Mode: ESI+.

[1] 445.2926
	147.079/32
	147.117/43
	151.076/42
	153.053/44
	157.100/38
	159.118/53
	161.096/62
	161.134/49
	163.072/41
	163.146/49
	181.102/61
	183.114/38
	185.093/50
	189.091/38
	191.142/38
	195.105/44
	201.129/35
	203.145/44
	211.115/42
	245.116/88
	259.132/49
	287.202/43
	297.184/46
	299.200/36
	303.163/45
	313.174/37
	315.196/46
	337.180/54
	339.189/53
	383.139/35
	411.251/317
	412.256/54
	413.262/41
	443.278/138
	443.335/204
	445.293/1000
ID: Peaks explained: 185.093 C11H14NaO+, 163.072 C8H12NaO2+, 161.096 C11H13O+, 153.053 C6H10NaO3+, 151.076 C9H11O2+, 147.117 C11H15+. Tentative composition C25H42NaO5+. Eluted at 227 s.

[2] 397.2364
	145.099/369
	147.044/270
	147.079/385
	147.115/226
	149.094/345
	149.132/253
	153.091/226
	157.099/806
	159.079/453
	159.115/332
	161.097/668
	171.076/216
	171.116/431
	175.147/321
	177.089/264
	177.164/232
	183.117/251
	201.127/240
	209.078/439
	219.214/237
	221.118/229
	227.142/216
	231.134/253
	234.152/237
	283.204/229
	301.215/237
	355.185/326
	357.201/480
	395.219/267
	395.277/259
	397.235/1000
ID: Main product ions: 175.147 C13H19+, 171.116 C13H15+, 159.079 C11H11O+, 147.044 C9H7O2+. Tentative composition C25H33O4+. Eluted at 231 s.

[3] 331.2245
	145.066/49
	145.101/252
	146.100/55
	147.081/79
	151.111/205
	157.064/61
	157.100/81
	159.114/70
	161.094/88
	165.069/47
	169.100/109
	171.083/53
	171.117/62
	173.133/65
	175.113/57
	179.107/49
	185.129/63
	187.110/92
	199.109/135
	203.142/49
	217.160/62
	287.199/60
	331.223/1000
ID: Fragment formulas: 199.109 C12H16NaO+, 179.107 C11H15O2+, 171.117 C13H15+, 169.100 C13H13+, 161.094 C9H14NaO+, 151.111 C10H15O+. Tentative composition C19H32NaO3+. Estimated probability 0.61. Eluted at 232 s.

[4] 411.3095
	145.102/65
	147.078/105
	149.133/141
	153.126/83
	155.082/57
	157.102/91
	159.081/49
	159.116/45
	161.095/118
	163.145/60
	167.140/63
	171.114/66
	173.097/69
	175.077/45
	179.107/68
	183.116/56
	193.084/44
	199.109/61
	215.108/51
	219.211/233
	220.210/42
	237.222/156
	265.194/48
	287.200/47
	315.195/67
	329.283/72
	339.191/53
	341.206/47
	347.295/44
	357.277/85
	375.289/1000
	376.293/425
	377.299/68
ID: Fragment formulas: 375.289 C24H39O3+, 357.277 C24H37O2+, 329.283 C23H37O+, 219.211 C16H27+, 161.095 C11H13O+, 153.126 C10H17O+. Likely formula C24H42O5 ([M+H]+, ion C24H43O5+). Estimated probability 0.76. Eluted at 238 s.

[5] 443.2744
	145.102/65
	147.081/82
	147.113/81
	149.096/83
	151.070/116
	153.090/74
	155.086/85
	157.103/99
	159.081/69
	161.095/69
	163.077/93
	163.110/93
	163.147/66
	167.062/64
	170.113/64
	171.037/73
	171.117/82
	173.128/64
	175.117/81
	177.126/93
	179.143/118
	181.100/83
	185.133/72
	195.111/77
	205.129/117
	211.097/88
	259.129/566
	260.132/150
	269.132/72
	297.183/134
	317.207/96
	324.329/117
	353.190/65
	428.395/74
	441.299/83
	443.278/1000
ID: Low-mass fragments fit 171.117 C13H15+, 155.086 C12H11+, 149.096 C10H13O+. Eluted at 239 s.

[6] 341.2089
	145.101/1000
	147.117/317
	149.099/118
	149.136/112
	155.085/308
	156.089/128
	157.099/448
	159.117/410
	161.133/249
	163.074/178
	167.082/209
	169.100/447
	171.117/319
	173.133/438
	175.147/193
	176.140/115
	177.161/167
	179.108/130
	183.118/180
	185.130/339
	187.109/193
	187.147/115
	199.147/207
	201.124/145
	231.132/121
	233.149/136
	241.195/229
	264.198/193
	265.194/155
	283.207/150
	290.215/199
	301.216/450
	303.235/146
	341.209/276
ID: Fragment formulas: 301.216 C20H29O2+, 169.100 C13H13+, 155.085 C12H11+, 147.117 C11H15+. Likely formula C20H30O3 ([M+Na]+, ion C20H30NaO3+). Estimated probability 0.74. Eluted at 241 s.

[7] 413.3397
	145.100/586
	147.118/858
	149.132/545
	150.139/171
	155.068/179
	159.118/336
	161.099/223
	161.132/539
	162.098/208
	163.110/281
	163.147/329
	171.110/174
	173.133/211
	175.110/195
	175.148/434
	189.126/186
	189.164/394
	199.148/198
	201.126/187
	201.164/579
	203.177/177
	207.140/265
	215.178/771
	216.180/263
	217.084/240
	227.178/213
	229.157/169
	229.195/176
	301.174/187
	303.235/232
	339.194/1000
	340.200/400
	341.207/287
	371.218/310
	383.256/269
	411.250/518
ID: Tentative composition C28H45O2+. A better scan would help confirm this. Eluted at 246 s.

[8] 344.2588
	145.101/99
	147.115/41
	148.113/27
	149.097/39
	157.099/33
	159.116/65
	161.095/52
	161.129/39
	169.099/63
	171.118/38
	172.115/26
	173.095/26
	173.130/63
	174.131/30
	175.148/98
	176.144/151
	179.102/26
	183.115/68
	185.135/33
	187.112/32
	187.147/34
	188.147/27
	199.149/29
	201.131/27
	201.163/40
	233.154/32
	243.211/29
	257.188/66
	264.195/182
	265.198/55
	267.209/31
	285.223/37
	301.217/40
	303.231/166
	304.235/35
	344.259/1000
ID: Peaks explained: 303.231 C20H31O2+, 264.195 C16H26NO2+, 257.188 C18H25O+, 175.148 C13H19+. Tentative composition C22H34NO2+. Eluted at 246 s.

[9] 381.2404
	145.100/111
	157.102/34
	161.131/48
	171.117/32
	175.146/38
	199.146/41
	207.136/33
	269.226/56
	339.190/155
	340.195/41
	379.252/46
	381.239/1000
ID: Tentative composition C23H34NaO3+. Another ion of the same compound would help confirm this. Eluted at 249 s.

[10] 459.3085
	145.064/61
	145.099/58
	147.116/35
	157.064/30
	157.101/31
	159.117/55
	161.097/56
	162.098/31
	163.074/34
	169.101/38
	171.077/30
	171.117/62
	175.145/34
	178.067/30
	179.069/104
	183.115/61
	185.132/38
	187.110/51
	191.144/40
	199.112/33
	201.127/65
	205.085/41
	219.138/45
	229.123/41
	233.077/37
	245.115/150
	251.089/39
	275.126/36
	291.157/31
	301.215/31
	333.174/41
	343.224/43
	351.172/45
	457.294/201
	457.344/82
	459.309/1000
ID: Low-mass fragments fit 171.117 C13H15+, 147.116 C11H15+. Eluted at 250 s.

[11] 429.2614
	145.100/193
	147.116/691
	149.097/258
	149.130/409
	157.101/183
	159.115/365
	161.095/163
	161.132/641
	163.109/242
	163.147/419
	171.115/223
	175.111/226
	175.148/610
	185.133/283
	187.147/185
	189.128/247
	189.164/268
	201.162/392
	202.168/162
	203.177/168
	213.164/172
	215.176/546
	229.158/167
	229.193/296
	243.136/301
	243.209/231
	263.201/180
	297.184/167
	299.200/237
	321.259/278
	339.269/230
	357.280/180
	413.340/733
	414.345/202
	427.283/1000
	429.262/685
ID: Assigned ions: 175.148 C13H19+, 163.147 C12H19+, 147.116 C11H15+. Tentative composition C24H38NaO5+. Estimated probability 0.59. Eluted at 250 s.

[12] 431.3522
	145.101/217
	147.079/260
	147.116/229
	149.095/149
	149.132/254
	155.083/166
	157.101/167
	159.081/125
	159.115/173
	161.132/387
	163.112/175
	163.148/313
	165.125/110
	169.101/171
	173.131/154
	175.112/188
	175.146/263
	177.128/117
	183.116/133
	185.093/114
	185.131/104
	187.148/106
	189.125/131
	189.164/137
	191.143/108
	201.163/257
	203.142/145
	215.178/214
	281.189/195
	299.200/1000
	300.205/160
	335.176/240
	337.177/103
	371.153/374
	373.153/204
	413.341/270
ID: Assigned ions: 413.341 C28H45O2+, 163.148 C12H19+. The ion is C28H47O3+. Estimated probability 0.96. Eluted at 254 s.

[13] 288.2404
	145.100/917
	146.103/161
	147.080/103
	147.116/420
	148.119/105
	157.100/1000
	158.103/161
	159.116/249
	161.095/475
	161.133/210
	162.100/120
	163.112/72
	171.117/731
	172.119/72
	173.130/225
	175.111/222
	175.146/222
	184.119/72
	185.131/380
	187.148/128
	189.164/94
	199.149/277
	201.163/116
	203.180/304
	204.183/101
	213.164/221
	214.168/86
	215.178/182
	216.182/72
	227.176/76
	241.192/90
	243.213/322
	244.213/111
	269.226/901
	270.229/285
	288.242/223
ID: The ion is C20H31O+. What was isolated is the M+1 isotope of that ion. Estimated probability 0.97. Eluted at 254 s.

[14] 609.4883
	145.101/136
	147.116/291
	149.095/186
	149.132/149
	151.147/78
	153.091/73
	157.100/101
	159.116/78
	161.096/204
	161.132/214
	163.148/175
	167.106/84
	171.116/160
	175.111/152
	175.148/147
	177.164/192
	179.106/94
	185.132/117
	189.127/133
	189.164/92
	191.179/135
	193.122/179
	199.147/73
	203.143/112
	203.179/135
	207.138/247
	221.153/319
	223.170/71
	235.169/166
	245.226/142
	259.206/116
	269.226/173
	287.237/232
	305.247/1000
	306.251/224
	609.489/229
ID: Tentative composition C40H65O4+. Estimated probability 0.80. Eluted at 255 s.

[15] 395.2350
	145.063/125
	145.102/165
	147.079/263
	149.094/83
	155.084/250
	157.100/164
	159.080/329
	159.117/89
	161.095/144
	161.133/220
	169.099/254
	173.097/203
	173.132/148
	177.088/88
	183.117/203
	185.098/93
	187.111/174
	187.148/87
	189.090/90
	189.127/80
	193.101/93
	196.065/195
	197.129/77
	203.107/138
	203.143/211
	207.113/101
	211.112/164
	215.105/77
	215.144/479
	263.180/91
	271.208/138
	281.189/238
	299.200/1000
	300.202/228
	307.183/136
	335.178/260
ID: Low-mass fragments fit 173.132 C13H17+, 155.084 C12H11+. Eluted at 257 s.

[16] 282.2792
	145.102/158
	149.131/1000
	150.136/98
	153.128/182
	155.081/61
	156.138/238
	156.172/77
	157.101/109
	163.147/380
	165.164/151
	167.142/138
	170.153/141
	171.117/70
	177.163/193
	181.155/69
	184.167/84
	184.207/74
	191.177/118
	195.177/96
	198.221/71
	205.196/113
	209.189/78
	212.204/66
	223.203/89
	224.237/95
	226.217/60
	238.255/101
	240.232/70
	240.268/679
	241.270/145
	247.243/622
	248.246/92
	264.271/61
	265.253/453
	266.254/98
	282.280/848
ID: Tentative composition C18H36NO+. A better scan would help confirm this. Eluted at 258 s.

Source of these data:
Acquired on: maXis
Material: synthetic acyl ester mixture with fatty acid C20:4
Run type: standard
Method: LC-MS/MS, maXis Q-ToF, positive mode
Project: Synthetic mixtures of acyl esters
Repository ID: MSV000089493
